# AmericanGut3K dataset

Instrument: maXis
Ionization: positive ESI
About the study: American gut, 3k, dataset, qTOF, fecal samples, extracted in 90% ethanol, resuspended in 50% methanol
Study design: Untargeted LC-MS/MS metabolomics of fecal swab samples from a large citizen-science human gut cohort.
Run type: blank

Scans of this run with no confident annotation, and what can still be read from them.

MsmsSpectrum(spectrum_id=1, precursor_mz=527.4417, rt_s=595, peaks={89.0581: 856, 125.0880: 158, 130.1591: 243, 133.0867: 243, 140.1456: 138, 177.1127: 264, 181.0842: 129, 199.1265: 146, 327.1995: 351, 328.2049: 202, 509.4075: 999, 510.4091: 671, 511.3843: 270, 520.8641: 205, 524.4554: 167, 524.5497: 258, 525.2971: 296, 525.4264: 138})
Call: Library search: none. Formula: undetermined. Small ions: 130.1591 C8H20N+.

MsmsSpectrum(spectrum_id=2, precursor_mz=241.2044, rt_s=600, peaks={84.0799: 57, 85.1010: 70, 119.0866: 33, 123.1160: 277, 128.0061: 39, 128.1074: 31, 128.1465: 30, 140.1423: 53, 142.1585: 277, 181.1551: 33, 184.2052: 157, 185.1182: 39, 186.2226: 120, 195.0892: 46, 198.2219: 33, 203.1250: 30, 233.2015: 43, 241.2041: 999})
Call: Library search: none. Formula: undetermined. Small ions: 128.1074 C7H14NO+.

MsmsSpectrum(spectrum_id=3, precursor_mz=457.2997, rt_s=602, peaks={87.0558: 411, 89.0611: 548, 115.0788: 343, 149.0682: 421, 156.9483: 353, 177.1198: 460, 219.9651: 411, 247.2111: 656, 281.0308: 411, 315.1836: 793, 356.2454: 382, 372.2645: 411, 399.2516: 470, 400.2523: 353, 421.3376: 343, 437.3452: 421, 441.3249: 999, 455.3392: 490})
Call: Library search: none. Formula: undetermined. Small ions: 87.0558 C3H7N2O+.
